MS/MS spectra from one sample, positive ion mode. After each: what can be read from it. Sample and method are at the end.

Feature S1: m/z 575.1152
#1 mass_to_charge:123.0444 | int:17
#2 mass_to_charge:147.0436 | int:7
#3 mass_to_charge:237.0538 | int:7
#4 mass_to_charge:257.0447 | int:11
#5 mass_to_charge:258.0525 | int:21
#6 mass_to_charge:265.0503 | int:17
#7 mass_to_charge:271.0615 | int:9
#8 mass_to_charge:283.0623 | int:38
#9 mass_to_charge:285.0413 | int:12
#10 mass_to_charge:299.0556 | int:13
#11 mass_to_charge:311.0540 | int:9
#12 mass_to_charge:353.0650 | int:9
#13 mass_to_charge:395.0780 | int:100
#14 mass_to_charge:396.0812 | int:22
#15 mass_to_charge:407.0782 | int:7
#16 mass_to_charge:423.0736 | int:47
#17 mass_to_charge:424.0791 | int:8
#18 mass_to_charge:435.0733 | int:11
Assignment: [M+H]+ of C30H22O12; best candidate, uncertain: O=C1Oc2cc(O)c3c(c2C12c1c(O)cc(O)cc1OC2c1ccc(O)c(O)c1)OC(c1ccc(O)c(O)c1)C(O)C3. Confidence 0.56. RT = 2.1 min.
Ranked candidates for C30H22O12 [M+H]+: 0.56 O=C1Oc2cc(O)c3c(c2C12c1c(O)cc(O)cc1OC2c1ccc(O)c(O)c1)OC(c1ccc(O)c(O)c1)C(O)C3 | 0.07 O=C1Oc2c3c(cc(O)c2C12c1c(O)cc(O)cc1OC2c1ccc(O)c(O)c1)OC(c1ccc(O)c(O)c1)C(O)C3 | 0.03 O=C1C2c3c(O)cc(O)cc3OC1(c1ccc(O)c(O)c1)Oc1cc(O)c3c(c12)OC(c1ccc(O)c(O)c1)C(O)C3 (in silico) | 0.34 none of these
Peak assignments: 123.0444 C7H7O2+ | 147.0436 C9H7O2+ | 237.0538 C15H9O3+ | 257.0447 C14H9O5+ | 265.0503 C16H9O4+ | 271.0615 C15H11O5+ | 283.0623 C16H11O5+ | 285.0413 C15H9O6+ | 299.0556 C16H11O6+ | 311.0540 C17H11O6+ | 353.0650 C19H13O7+ | 395.0780 C21H15O8+ | 407.0782 C22H15O8+ | 423.0736 C22H15O9+ | 435.0733 C23H15O9+

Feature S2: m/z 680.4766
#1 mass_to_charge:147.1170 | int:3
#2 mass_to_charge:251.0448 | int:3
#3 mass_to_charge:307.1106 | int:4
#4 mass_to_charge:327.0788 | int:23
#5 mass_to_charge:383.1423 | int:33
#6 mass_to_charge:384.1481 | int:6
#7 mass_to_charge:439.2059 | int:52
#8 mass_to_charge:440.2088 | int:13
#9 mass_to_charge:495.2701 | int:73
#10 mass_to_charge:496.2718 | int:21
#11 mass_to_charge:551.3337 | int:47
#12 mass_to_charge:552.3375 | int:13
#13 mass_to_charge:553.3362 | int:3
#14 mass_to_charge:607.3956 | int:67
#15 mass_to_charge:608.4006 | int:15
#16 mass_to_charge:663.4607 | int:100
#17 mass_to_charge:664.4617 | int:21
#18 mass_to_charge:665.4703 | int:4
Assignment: Likely Tris(2,4-di-tert-butylphenyl)phosphate, CC(C)(C)c1ccc(OP(=O)(Oc2ccc(C(C)(C)C)cc2C(C)(C)C)Oc2ccc(C(C)(C)C)cc2C(C)(C)C)c(C(C)(C)C)c1 (C42H63O4P, [M+NH4]+). Confidence 0.85. RT = 6.9 min.
Ranked candidates for C42H63O4P [M+NH4]+: 0.85 Tris(2,4-di-tert-butylphenyl)phosphate, CC(C)(C)c1ccc(OP(=O)(Oc2ccc(C(C)(C)C)cc2C(C)(C)C)Oc2ccc(C(C)(C)C)cc2C(C)(C)C)c(C(C)(C)C)c1 | 0.15 none of these
Peak assignments: 383.1423 C22H24O4P+ | 439.2059 C26H32O4P+ | 495.2701 C30H40O4P+ | 551.3337 C34H48O4P+ | 607.3956 C38H56O4P+ (loss of C4H11N) | 663.4607 C42H64O4P+ (loss of NH3)

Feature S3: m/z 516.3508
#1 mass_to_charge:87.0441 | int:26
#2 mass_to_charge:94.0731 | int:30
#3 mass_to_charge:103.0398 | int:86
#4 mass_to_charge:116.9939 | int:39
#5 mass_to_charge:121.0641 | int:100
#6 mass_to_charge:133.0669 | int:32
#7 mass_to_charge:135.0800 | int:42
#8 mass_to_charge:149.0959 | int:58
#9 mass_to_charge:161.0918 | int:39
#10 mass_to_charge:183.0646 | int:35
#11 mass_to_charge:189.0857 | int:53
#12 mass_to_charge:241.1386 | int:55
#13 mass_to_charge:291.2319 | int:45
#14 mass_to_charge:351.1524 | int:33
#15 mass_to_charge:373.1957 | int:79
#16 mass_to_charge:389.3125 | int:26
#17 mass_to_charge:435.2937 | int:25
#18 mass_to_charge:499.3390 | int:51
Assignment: Ion formula C27H50NO8+; adduct and structure open. A better scan would help confirm this. Confidence 0.94. RT = 4.2 min.
Peak assignments: 87.0441 C4H7O2+ | 103.0398 C4H7O3+ | 121.0641 C8H9O+ | 135.0800 C9H11O+ | 149.0959 C10H13O+ | 183.0646 C9H11O4+ | 291.2319 C19H31O2+ | 435.2937 C22H43O8+ (loss of C5H7N)

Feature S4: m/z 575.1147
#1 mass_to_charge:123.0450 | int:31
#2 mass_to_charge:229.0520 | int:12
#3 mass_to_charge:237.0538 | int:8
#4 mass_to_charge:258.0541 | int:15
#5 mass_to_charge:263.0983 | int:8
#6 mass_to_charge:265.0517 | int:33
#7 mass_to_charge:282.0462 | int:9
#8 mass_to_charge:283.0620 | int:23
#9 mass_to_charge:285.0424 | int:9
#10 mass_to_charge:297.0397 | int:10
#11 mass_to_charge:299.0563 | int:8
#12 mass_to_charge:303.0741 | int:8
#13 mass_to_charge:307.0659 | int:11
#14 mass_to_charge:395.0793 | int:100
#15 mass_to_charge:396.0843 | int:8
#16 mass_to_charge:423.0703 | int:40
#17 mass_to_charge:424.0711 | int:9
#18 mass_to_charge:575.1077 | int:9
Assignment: Likely O=C1Oc2cc(O)c3c(c2C12c1c(O)cc(O)cc1OC2c1ccc(O)c(O)c1)OC(c1ccc(O)c(O)c1)C(O)C3 (C30H22O12, [M+H]+). Confidence 0.82. RT = 2.0 min.
Ranked candidates for C30H22O12 [M+H]+: 0.82 O=C1Oc2cc(O)c3c(c2C12c1c(O)cc(O)cc1OC2c1ccc(O)c(O)c1)OC(c1ccc(O)c(O)c1)C(O)C3 | 0.18 none of these
Peak assignments: 123.0450 C7H7O2+ | 229.0520 C13H9O4+ | 237.0538 C15H9O3+ | 265.0517 C16H9O4+ | 283.0620 C16H11O5+ | 297.0397 C16H9O6+ | 299.0563 C16H11O6+ | 395.0793 C21H15O8+

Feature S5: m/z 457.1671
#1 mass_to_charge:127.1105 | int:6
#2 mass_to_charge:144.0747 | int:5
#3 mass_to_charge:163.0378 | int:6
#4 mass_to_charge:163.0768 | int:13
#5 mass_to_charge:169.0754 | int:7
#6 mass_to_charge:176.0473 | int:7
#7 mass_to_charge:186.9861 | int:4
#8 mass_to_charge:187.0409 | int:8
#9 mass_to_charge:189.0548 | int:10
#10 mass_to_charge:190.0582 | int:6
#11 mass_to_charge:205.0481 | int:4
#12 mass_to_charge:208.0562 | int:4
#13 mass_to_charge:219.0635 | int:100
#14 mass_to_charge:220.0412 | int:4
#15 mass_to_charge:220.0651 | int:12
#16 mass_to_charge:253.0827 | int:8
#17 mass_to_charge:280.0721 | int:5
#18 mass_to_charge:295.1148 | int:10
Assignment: [M+H]+ of C21H28O11; a weak lead is COc1cc2oc(=O)ccc2cc1C(OC1OC(CO)C(O)C(O)C1O)C(O)C(C)(C)O or something close to it. Confidence 0.58. RT = 1.9 min.
Ranked candidates for C21H28O11 [M+H]+: 0.58 COc1cc2oc(=O)ccc2cc1C(OC1OC(CO)C(O)C(O)C1O)C(O)C(C)(C)O | 0.42 none of these
Peak assignments: 127.1105 C8H15O+ | 163.0378 C9H7O3+ | 163.0768 C10H11O2+ | 187.0409 C11H7O3+ | 189.0548 C11H9O3+ | 205.0481 C11H9O4+ | 219.0635 C12H11O4+ | 295.1148 C15H19O6+

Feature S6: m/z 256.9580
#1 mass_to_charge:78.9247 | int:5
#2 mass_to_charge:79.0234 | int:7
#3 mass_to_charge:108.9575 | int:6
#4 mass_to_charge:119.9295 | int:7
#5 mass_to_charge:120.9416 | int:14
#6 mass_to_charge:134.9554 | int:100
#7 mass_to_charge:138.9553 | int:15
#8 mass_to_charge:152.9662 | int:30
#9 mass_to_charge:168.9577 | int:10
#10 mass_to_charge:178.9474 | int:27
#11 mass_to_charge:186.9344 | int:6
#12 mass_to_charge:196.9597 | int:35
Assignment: Likely inorganic or metal-containing ion. Confidence 0.80. RT = 8.0 min

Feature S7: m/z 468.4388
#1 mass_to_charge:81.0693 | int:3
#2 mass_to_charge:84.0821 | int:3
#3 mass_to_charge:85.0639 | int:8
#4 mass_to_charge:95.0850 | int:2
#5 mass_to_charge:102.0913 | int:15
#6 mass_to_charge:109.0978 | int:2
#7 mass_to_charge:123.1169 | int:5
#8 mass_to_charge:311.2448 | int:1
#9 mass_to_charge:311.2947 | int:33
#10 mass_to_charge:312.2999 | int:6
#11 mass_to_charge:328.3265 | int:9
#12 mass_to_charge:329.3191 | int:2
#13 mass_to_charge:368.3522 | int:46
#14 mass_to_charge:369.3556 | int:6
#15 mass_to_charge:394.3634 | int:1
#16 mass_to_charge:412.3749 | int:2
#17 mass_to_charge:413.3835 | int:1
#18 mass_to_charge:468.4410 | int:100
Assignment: [M+H]+ of C29H57NO3; a weak lead is CCCCCCCCCCCCCCCCCC(=O)OCCN1C(C)(C)CC(O)CC1(C)C or something close to it. Class: Fatty Acyls. Confidence 0.69. RT = 4.4 min.
Ranked candidates for C29H57NO3 [M+H]+: 0.69 CCCCCCCCCCCCCCCCCC(=O)OCCN1C(C)(C)CC(O)CC1(C)C | 0.31 none of these
Peak assignments: 81.0693 C6H9+ | 84.0821 C5H10N+ | 85.0639 C5H9O+ | 95.0850 C7H11+ | 102.0913 C5H12NO+ | 123.1169 C9H15+ | 311.2947 C20H39O2+ | 368.3522 C23H46NO2+ | 468.4410 C29H58NO3+ (precursor)

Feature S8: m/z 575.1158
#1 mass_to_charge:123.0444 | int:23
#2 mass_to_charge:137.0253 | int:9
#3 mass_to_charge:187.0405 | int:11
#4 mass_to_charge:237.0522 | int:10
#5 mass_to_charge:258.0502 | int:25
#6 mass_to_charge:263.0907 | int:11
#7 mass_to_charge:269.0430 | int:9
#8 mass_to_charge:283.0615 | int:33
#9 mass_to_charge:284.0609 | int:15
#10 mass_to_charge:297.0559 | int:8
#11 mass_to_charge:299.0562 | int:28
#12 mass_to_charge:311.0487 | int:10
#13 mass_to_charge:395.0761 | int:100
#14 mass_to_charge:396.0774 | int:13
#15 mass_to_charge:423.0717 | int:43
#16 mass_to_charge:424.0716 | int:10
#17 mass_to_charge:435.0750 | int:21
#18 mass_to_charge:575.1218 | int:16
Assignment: [M+H]+ of C30H22O12; best candidate, uncertain: O=C1Oc2cc(O)c3c(c2C12c1c(O)cc(O)cc1OC2c1ccc(O)c(O)c1)OC(c1ccc(O)c(O)c1)C(O)C3. Confidence 0.54. RT = 1.9 min.
Ranked candidates for C30H22O12 [M+H]+: 0.54 O=C1Oc2cc(O)c3c(c2C12c1c(O)cc(O)cc1OC2c1ccc(O)c(O)c1)OC(c1ccc(O)c(O)c1)C(O)C3 | 0.07 O=C1Oc2c3c(cc(O)c2C12c1c(O)cc(O)cc1OC2c1ccc(O)c(O)c1)OC(c1ccc(O)c(O)c1)C(O)C3 | 0.03 O=C1C2c3c(O)cc(O)cc3OC1(c1ccc(O)c(O)c1)Oc1cc(O)c3c(c12)OC(c1ccc(O)c(O)c1)C(O)C3 (in silico) | 0.36 none of these
Peak assignments: 123.0444 C7H7O2+ | 187.0405 C11H7O3+ | 237.0522 C15H9O3+ | 263.0907 C14H15O5+ | 269.0430 C15H9O5+ | 283.0615 C16H11O5+ | 299.0562 C16H11O6+ | 395.0761 C21H15O8+ | 423.0717 C22H15O9+ | 435.0750 C23H15O9+ | 575.1218 C30H23O12+ (precursor)

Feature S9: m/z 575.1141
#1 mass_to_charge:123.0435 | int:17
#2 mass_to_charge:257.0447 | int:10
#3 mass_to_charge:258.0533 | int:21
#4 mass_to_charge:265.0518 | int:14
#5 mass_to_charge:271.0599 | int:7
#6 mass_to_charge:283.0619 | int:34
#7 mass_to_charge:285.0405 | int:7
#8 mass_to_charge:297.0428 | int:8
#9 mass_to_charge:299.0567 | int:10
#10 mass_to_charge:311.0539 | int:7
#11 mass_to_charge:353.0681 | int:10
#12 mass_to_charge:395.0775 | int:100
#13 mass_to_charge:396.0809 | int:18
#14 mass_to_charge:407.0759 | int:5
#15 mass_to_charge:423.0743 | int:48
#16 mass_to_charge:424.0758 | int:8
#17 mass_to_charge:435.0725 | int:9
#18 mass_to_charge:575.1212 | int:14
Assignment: [M+H]+ of C30H22O12; best candidate, uncertain: O=C1Oc2cc(O)c3c(c2C12c1c(O)cc(O)cc1OC2c1ccc(O)c(O)c1)OC(c1ccc(O)c(O)c1)C(O)C3. Confidence 0.56. RT = 2.1 min.
Ranked candidates for C30H22O12 [M+H]+: 0.56 O=C1Oc2cc(O)c3c(c2C12c1c(O)cc(O)cc1OC2c1ccc(O)c(O)c1)OC(c1ccc(O)c(O)c1)C(O)C3 | 0.07 O=C1Oc2c3c(cc(O)c2C12c1c(O)cc(O)cc1OC2c1ccc(O)c(O)c1)OC(c1ccc(O)c(O)c1)C(O)C3 | 0.03 O=C1C2c3c(O)cc(O)cc3OC1(c1ccc(O)c(O)c1)Oc1cc(O)c3c(c12)OC(c1ccc(O)c(O)c1)C(O)C3 (in silico) | 0.34 none of these
Peak assignments: 123.0435 C7H7O2+ | 257.0447 C14H9O5+ | 265.0518 C16H9O4+ | 271.0599 C15H11O5+ | 283.0619 C16H11O5+ | 285.0405 C15H9O6+ | 299.0567 C16H11O6+ | 311.0539 C17H11O6+ | 395.0775 C21H15O8+ | 407.0759 C22H15O8+ | 423.0743 C22H15O9+ | 435.0725 C23H15O9+ | 575.1212 C30H23O12+ (precursor)

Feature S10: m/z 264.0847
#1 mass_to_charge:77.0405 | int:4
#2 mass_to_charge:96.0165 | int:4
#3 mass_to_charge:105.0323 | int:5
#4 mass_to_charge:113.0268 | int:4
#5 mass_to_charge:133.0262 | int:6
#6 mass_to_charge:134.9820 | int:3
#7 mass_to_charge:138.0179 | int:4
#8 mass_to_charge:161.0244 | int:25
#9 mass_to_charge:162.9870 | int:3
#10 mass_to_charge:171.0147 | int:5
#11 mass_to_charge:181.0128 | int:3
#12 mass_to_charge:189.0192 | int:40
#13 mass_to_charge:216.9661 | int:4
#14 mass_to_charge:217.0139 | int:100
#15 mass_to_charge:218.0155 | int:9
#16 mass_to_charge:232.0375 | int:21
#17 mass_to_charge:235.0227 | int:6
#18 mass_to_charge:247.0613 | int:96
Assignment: [M+NH4]+ of C13H10O5; best candidate, uncertain: Isopimpinellin, COc1c2ccoc2c(OC)c2oc(=O)ccc12. Confidence 0.54. RT = 3.0 min.
Ranked candidates for C13H10O5 [M+NH4]+: 0.54 Isopimpinellin, COc1c2ccoc2c(OC)c2oc(=O)ccc12 | 0.09 4,9-dimethoxyfuro[2,3-g]chromen-6-one, COc1c2ccc(=O)oc2c(OC)c2ccoc12 | 0.08 5,6-dimethoxyfuro[2,3-h]chromen-2-one, COc1c(OC)c2occc2c2oc(=O)ccc12 | 0.07 4,9-dimethoxyfuro[3,2-g]chromen-5-one, COc1c2occc2c(OC)c2c(=O)ccoc12 | 0.06 3,9-dimethoxyfuro[3,2-g]chromen-7-one, COc1coc2c(OC)c3oc(=O)ccc3cc12 | 0.16 none of these
Peak assignments: 105.0323 C7H5O+ | 161.0244 C9H5O3+ | 247.0613 C13H11O5+ (loss of NH3)

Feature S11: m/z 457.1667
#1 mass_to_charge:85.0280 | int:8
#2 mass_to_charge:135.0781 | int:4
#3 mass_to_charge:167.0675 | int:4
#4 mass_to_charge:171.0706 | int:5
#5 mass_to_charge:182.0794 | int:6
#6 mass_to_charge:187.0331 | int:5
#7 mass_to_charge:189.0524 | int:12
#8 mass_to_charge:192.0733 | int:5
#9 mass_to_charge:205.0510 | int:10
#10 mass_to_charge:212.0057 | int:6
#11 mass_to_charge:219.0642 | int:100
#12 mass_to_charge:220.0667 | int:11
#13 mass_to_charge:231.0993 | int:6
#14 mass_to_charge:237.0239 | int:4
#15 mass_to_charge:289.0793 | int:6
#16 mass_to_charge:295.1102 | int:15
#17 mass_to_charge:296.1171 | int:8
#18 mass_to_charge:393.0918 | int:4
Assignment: [M+H]+ of C21H28O11; a weak lead is COc1cc2oc(=O)ccc2cc1C(OC1OC(CO)C(O)C(O)C1O)C(O)C(C)(C)O or something close to it. Confidence 0.51. RT = 1.8 min.
Ranked candidates for C21H28O11 [M+H]+: 0.51 COc1cc2oc(=O)ccc2cc1C(OC1OC(CO)C(O)C(O)C1O)C(O)C(C)(C)O | 0.49 none of these
Peak assignments: 85.0280 C4H5O2+ | 205.0510 C11H9O4+ | 219.0642 C12H11O4+ | 231.0993 C14H15O3+ | 237.0239 C7H9O9+ | 289.0793 C8H17O11+

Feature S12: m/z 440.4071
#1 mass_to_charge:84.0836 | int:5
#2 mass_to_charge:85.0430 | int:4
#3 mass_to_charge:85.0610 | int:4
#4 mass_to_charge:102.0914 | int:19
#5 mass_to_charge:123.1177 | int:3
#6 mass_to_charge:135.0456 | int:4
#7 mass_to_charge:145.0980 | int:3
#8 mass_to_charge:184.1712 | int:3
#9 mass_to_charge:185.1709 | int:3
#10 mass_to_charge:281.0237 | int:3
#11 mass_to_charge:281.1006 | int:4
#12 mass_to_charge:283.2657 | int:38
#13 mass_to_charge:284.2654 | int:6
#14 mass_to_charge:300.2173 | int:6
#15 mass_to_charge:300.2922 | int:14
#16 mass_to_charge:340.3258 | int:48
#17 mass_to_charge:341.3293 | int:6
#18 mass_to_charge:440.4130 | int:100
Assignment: C27H54NO3+; most likely C27H53NO3 as [M+H]+. No structure assigned. RT = 4.1 min

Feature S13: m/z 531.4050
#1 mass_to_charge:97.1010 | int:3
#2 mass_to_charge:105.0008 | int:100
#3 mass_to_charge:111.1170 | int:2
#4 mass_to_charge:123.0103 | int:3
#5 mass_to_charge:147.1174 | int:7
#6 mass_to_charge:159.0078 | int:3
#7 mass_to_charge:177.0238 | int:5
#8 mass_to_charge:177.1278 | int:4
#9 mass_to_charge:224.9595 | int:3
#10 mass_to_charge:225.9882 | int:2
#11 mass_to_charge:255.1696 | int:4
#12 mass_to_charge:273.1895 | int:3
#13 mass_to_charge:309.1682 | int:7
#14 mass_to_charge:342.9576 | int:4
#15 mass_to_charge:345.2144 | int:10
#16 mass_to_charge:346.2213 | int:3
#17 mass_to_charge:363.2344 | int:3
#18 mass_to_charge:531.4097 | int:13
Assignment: Likely CCCCCCCCCCCCOC(=O)CCSCCC(=O)OCCCCCCC(O)CCCCC or a close isomer (C30H58O5S, [M+H]+). Class: Carboxylic acids and derivatives. Confidence 0.87. RT = 5.8 min.
Ranked candidates for C30H58O5S [M+H]+: 0.14 Didodecyl 3,3'-sulphinylbispropionate, CCCCCCCCCCCCOC(=O)CC[S+]([O-])CCC(=O)OCCCCCCCCCCCC | 0.11 CCCCCCCCCCCCOC(=O)CCSCC(O)C(=O)OCCCCCCCCCCCC | 0.06 CCCCCCCCCCCCOC(=O)CCSCCC(=O)OCCCCCCCCCCCCO (in silico) | 0.04 CCCCCCCCCCCCOC(=O)CCSCCC(OCCCCCCCCCCCC)=[O+][O-] | 0.04 CCCCCCCCCCCCOC(=O)CCSCCC(=O)OCCCCCCC(O)CCCCC | 0.61 none of these
Peak assignments: 105.0008 C3H5O2S+ | 147.1174 C11H15+ | 177.1278 C12H17O+ | 531.4097 C30H59O5S+ (precursor)

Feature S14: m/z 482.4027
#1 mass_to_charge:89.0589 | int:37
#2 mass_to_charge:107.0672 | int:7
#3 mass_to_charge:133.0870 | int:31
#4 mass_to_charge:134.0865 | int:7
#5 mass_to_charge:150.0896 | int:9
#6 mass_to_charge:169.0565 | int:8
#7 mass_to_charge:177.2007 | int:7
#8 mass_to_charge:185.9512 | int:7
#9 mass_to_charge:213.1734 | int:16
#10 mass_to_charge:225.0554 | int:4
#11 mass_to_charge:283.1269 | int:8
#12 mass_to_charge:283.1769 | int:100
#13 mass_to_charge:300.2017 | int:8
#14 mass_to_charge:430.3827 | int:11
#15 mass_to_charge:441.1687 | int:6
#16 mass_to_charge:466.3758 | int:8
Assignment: C25H56NO7+; most likely C25H52O7 as [M+NH4]+. No structure assigned. A better scan would help confirm this. Confidence 0.84. RT = 4.4 min.
Ranked candidates for C25H52O7 [M+NH4]+: 0.21 CCCCCCCCCCCCCOCCOCCOCCOCCOCCOCCO | 0.04 CCCCCCCCCCCC(C)OCCOCCOCCOCCOCCOCCO (in silico) | 0.75 none of these
Peak assignments: 150.0896 C9H12NO+ | 283.1769 C12H27O7+ | 466.3758 C24H52NO7+ (loss of CH4)

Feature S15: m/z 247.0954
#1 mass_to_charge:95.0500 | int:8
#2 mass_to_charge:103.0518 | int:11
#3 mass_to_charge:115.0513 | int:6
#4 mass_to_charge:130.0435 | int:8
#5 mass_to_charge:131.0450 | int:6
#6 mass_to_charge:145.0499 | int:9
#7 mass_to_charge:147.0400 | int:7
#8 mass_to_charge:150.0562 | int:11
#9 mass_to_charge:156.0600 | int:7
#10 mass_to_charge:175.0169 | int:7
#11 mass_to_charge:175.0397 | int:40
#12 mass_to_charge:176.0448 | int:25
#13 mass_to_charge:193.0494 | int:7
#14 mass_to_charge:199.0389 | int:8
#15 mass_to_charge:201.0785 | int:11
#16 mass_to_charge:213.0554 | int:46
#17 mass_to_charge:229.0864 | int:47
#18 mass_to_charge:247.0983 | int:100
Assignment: C14H15O4+; most likely C14H14O4 as [M+H]+. No structure assigned. Confidence 0.82. RT = 2.5 min.
Ranked candidates: 0.13 Aegelinol, CC1(C)Oc2cc3oc(=O)ccc3cc2CC1O as [M+H]+ | 0.11 Marmesin, CC(C)(O)C1Cc2cc3ccc(=O)oc3cc2O1 as [M+H]+ | 0.10 CC1(C)Oc2ccc3ccc(=O)oc3c2CC1O as [M+H]+ | 0.09 CC1(C)Oc2ccc3oc(=O)ccc3c2CC1O as [M+H]+ | 0.09 Peusedanol, CC(C)(O)C(O)Cc1cc2ccc(=O)oc2cc1O as [M+H-H2O]+ | 0.48 none of these
Peak assignments: 95.0500 C6H7O+ | 145.0499 C6H9O4+ | 175.0397 C10H7O3+ (loss of C4H8O) | 193.0494 C10H9O4+ (loss of C4H6) | 199.0389 C12H7O3+ (loss of C2H8O) | 213.0554 C13H9O3+ (loss of CH6O) | 229.0864 C14H13O3+ (loss of H2O) | 247.0983 C14H15O4+ (precursor)

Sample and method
Acquired on: Maxis II HD Bruker q-TOF
Study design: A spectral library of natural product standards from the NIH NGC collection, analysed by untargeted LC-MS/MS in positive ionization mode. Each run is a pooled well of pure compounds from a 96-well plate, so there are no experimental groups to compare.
Preparation in this study: Pooled pure compounds per plate column, analysed by LC-ESI-MS/MS on a Maxis II HD Bruker q-TOF in positive mode with one LC method.
Run type: standard
Title: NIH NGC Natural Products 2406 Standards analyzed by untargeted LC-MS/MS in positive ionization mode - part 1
Tags: Natural Products, NIH, Standards, Spectral libraries, Pure compounds
Accession: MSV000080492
